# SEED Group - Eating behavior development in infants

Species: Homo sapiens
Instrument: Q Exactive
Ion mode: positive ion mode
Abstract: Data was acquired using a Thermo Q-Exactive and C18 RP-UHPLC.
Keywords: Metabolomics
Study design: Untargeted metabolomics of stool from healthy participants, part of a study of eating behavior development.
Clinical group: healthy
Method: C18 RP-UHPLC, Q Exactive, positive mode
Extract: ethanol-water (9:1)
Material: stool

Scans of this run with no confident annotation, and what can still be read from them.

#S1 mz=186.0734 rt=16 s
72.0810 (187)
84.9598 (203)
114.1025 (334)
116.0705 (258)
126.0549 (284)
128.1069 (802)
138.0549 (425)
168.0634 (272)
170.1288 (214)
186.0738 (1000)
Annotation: Best ion formula, uncertain: C6H13NNaO4+. This scan alone may not settle the call.

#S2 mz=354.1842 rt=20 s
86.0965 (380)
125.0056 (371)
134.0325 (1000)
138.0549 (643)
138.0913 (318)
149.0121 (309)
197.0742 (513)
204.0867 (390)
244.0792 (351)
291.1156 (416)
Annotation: Fragments with one fitting formula: 138.0913 C8H12NO+, 138.0549 C7H8NO2+, 86.0965 C5H12N+. Commonly read as 86.0965 (leucine or isoleucine immonium), though other structures fit.

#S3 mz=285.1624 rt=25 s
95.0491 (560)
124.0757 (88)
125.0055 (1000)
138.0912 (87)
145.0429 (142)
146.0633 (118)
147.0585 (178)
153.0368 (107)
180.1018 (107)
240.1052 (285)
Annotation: Mass differences fit C2H7N to 240.1052. Ranked ion formulas (unconfirmed): C14H25N2O2S+ (97% of fragment height). The first would be C14H24N2O2S as [M+H]+. Under C14H25N2O2S+: peaks explained: 240.1052 C12H18NO2S+, 180.1018 C10H14NO2+, 153.0368 C8H9OS+, 147.0585 C5H11N2OS+, 146.0633 C6H12NOS+, 145.0429 C5H9N2OS+, 138.0912 C8H12NO+, 125.0055 C6H5OS+, 124.0757 C7H10NO+, 95.0491 C6H7O+.
